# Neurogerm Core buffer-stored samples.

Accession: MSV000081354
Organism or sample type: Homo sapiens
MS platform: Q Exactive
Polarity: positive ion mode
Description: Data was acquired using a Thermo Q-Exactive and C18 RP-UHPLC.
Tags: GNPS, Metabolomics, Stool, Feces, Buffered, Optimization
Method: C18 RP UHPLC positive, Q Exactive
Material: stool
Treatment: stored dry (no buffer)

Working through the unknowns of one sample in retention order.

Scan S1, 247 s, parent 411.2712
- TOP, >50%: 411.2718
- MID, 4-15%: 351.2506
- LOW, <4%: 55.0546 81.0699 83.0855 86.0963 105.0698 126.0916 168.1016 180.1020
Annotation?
Mass differences fit C2H4O2 to 351.2506. By mass alone: 126.0916 C7H12NO+, 105.0698 C8H9+, 86.0963 C5H12N+, 83.0855 C6H11+, 81.0699 C6H9+, 55.0546 C4H7+.

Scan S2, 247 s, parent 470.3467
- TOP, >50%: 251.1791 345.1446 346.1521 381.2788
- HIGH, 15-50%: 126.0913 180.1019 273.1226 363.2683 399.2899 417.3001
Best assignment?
Best ion formula, uncertain: C26H48NO6+. Likely class: Steroids and steroid derivatives.
Assigned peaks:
  m/z 417.3001 C26H41O4+ (loss of 2 H2O + NH3)
  m/z 399.2899 C26H39O3+ (loss of H9NO3)
  m/z 381.2788 C26H37O2+ (loss of H11NO4)
  m/z 251.1791 C19H23+
  m/z 180.1019 C10H14NO2+

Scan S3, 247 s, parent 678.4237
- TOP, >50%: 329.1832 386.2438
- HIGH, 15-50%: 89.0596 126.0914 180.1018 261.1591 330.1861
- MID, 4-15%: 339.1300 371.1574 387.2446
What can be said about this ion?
By mass alone: 89.0596 C4H9O2+. Often a marker: 89.0596 (polyethylene glycol unit); isomers are possible.

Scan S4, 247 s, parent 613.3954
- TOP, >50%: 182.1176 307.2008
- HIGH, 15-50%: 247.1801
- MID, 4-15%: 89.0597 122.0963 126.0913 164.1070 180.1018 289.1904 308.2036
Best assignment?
Possibly a dimer of the ion at 307.2008. By mass alone: 122.0963 C8H12N+, 89.0597 C4H9O2+.

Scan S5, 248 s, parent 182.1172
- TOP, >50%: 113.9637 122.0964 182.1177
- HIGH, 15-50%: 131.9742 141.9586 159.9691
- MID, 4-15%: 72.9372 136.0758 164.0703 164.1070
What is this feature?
Likely formula C10H15NO2 ([M+H]+, ion C10H16NO2+).

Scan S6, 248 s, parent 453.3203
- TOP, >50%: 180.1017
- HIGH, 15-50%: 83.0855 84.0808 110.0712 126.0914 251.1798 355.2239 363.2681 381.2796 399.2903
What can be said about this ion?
Mass differences fit 3 H2O to 399.2903. By mass alone: 110.0712 C5H8N3+, 84.0808 C5H10N+, 83.0855 C6H11+. Often a marker: 110.0712 (histidine immonium), 84.0808 (lysine or pipecolate immonium); isomers are possible.

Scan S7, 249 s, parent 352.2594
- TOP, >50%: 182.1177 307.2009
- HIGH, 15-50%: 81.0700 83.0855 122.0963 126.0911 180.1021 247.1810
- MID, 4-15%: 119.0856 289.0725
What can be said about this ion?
Best ion formula, uncertain: C19H34N3O3+. A better scan would help confirm this.
Assigned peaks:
  m/z 307.2009 C17H27N2O3+ (loss of C2H7N)
  m/z 247.1810 C15H23N2O+
  m/z 182.1177 C10H16NO2+
  m/z 180.1021 C10H14NO2+
  m/z 126.0911 C7H12NO+
  m/z 122.0963 C8H12N+
  m/z 119.0856 C9H11+
  m/z 83.0855 C6H11+
  m/z 81.0700 C6H9+

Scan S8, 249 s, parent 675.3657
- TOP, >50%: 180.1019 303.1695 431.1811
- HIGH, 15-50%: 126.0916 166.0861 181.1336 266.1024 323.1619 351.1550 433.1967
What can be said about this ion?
By mass alone: 126.0916 C7H12NO+.

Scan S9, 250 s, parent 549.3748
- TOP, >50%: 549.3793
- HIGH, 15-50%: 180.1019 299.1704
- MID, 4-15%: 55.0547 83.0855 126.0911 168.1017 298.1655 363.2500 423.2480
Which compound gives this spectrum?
By mass alone: 83.0855 C6H11+, 55.0547 C4H7+. Candidate ion formulas, none certain: C27H53N2O9+, score 0.29.

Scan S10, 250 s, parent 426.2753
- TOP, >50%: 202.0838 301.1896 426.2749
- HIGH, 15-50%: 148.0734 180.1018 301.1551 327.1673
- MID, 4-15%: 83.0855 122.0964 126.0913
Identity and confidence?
By mass alone: 122.0964 C8H12N+, 83.0855 C6H11+.

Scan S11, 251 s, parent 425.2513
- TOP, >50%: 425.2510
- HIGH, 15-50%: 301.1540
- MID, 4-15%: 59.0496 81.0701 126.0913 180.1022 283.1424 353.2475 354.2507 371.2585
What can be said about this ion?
By mass alone: 81.0701 C6H9+, 59.0496 C3H7O+.

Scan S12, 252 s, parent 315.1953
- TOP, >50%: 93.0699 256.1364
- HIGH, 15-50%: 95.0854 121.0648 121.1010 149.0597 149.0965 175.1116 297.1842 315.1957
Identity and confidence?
Composition C20H27O3+; not identified further.
Assigned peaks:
  m/z 315.1957 C20H27O3+ (precursor)
  m/z 297.1842 C20H25O2+ (loss of H2O)
  m/z 175.1116 C12H15O+
  m/z 149.0965 C10H13O+
  m/z 149.0597 C9H9O2+
  m/z 121.1010 C9H13+
  m/z 121.0648 C8H9O+
  m/z 95.0854 C7H11+
  m/z 93.0699 C7H9+

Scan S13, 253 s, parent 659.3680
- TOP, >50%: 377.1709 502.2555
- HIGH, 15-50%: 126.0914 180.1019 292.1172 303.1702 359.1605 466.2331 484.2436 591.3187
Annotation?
No annotation.

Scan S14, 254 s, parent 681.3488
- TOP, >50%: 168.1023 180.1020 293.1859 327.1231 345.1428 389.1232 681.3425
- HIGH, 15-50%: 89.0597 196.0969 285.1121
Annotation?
By mass alone: 89.0597 C4H9O2+. Often a marker: 89.0597 (polyethylene glycol unit); isomers are possible.

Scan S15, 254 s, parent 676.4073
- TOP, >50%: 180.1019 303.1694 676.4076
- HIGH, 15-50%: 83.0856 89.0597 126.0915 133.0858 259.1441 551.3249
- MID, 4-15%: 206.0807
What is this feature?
By mass alone: 126.0915 C7H12NO+, 89.0597 C4H9O2+, 83.0856 C6H11+. Often a marker: 89.0597 (polyethylene glycol unit); isomers are possible.

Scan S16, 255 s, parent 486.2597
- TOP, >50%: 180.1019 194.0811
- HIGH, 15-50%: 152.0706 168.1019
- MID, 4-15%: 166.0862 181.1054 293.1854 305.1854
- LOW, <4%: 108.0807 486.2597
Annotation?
Likely formula C26H35N3O6 ([M+H]+, ion C26H36N3O6+).
Assigned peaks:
  m/z 486.2597 C26H36N3O6+ (precursor)
  m/z 305.1854 C17H25N2O3+
  m/z 293.1854 C16H25N2O3+
  m/z 194.0811 C10H12NO3+
  m/z 180.1019 C10H14NO2+
  m/z 168.1019 C9H14NO2+
  m/z 166.0862 C9H12NO2+
  m/z 152.0706 C8H10NO2+
Chance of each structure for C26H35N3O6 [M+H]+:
  CCC1C(=O)NC(Cc2[nH]c(Cc3[nH]c(C=O)c(C)c3CCC(=O)O)c(CCC(=O)O)c2C)C1C (in silico) (12%)
  something else (88%)

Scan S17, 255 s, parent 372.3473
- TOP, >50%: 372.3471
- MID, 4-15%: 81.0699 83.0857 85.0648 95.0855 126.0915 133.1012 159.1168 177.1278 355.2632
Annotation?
Best ion formula, uncertain: C22H46NO3+.
Assigned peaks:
  m/z 372.3471 C22H46NO3+ (precursor)
  m/z 177.1278 C12H17O+
  m/z 159.1168 C12H15+
  m/z 133.1012 C10H13+
  m/z 126.0915 C7H12NO+
  m/z 95.0855 C7H11+
  m/z 85.0648 C5H9O+
  m/z 83.0857 C6H11+
  m/z 81.0699 C6H9+

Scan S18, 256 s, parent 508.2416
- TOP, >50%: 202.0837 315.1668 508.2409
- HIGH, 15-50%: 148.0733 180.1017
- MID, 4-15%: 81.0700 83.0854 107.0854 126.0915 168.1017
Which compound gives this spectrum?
Likely formula C26H35N3O6 ([M+Na]+, ion C26H35N3NaO6+). This ion alone may not settle the call.
Assigned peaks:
  m/z 508.2409 C26H35N3NaO6+ (precursor)
  m/z 315.1668 C16H24N2NaO3+
  m/z 202.0837 C10H13NNaO2+
  m/z 180.1017 C10H14NO2+
  m/z 168.1017 C9H14NO2+
  m/z 148.0733 C7H11NNaO+
  m/z 126.0915 C7H12NO+
  m/z 107.0854 C8H11+
  m/z 83.0854 C6H11+
  m/z 81.0700 C6H9+

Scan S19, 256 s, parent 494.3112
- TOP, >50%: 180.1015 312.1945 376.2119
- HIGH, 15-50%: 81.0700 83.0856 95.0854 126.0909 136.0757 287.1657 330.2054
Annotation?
Likely formula C27H43NO7 ([M+H]+, ion C27H44NO7+). A better scan would help confirm this.
Assigned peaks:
  m/z 376.2119 C21H30NO5+
  m/z 330.2054 C20H28NO3+
  m/z 312.1945 C17H28O5+•
  m/z 287.1657 C18H23O3+
  m/z 180.1015 C10H14NO2+
  m/z 136.0757 C8H10NO+
  m/z 126.0909 C7H12NO+
  m/z 95.0854 C7H11+
  m/z 83.0856 C6H11+
  m/z 81.0700 C6H9+

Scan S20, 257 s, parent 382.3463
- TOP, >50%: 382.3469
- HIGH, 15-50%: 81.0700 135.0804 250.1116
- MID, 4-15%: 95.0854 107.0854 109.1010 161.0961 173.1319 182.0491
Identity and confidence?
By mass alone: 173.1319 C13H17+, 109.1010 C8H13+, 107.0854 C8H11+, 95.0854 C7H11+, 81.0700 C6H9+.

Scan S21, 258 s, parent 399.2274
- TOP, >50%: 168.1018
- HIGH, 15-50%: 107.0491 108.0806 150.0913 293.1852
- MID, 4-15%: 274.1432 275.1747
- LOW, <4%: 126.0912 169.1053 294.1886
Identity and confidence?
Likely formula C23H30N2O4 ([M+H]+, ion C23H31N2O4+).
Assigned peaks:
  m/z 293.1852 C16H25N2O3+
  m/z 275.1747 C16H23N2O2+
  m/z 274.1432 C16H20NO3+
  m/z 168.1018 C9H14NO2+
  m/z 150.0913 C9H12NO+
  m/z 108.0806 C7H10N+
  m/z 107.0491 C7H7O+

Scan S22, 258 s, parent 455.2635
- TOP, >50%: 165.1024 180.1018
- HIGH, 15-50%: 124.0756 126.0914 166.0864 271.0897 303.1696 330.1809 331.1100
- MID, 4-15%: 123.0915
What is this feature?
Likely formula C25H34N4O4 ([M+H]+, ion C25H35N4O4+).
Assigned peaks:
  m/z 330.1809 C18H24N3O3+
  m/z 303.1696 C17H23N2O3+
  m/z 180.1018 C10H14NO2+
  m/z 166.0864 C9H12NO2+
  m/z 165.1024 C9H13N2O+
  m/z 126.0914 C7H12NO+
  m/z 124.0756 C7H10NO+
  m/z 123.0915 C7H11N2+

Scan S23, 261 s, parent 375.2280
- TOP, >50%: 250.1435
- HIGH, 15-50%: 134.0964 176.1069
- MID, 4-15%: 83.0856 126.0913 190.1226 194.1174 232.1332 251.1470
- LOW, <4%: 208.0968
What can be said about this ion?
Candidate ion formulas, none certain: C21H31N2O4+, score 0.63. Top candidate: [M+H]+ of C21H30N2O4. If C21H31N2O4+: fragments: 250.1435 C14H20NO3+, 232.1332 C14H18NO2+, 194.1174 C11H16NO2+, 190.1226 C12H16NO+, 176.1069 C11H14NO+, 134.0964 C9H12N+, 126.0913 C7H12NO+, 83.0856 C6H11+.

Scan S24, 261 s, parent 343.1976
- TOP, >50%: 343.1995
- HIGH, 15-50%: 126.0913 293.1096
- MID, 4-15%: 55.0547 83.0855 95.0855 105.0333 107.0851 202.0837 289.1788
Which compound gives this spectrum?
Best ion formula, uncertain: C18H28N2NaO3+. This ion alone may not settle the call.
Assigned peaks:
  m/z 343.1995 C18H28N2NaO3+ (precursor)
  m/z 202.0837 C10H13NNaO2+
  m/z 126.0913 C7H12NO+
  m/z 107.0851 C8H11+
  m/z 105.0333 C7H5O+
  m/z 95.0855 C7H11+
  m/z 83.0855 C6H11+
  m/z 55.0547 C4H7+

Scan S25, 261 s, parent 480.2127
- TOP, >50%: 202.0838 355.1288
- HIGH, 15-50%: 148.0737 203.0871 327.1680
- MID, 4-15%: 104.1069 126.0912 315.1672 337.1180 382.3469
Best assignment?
Best ion formula, uncertain: C26H30N3O6+.
Assigned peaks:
  m/z 355.1288 C19H19N2O5+
  m/z 337.1180 C19H17N2O4+
  m/z 327.1680 C16H25NO6+•
  m/z 126.0912 C7H12NO+
  m/z 104.1069 C5H14NO+

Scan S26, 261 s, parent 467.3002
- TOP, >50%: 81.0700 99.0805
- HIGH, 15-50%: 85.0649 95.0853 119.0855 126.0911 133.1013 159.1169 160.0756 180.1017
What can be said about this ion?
Best ion formula, uncertain: C26H43O7+.
Assigned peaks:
  m/z 159.1169 C12H15+
  m/z 133.1013 C10H13+
  m/z 119.0855 C9H11+
  m/z 99.0805 C6H11O+
  m/z 95.0853 C7H11+
  m/z 85.0649 C5H9O+
  m/z 81.0700 C6H9+

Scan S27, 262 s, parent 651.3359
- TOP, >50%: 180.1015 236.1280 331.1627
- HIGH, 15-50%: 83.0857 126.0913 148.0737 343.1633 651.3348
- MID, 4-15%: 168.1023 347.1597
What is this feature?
By mass alone: 83.0857 C6H11+.

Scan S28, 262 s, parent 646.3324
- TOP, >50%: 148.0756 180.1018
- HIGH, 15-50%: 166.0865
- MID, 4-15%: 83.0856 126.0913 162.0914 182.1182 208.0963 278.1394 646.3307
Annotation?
By mass alone: 83.0856 C6H11+. Candidate ion formulas, none certain: C33H48N3O10+, score 0.20.

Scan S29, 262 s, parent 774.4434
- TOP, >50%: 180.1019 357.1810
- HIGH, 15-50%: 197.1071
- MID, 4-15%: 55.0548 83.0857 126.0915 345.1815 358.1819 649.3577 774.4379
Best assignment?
By mass alone: 126.0915 C7H12NO+, 83.0857 C6H11+, 55.0548 C4H7+.

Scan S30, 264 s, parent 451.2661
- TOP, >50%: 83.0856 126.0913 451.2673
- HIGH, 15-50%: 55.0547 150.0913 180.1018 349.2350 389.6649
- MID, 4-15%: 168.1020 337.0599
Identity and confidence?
Best ion formula, uncertain: C23H40NaO7+. A better scan would help confirm this.
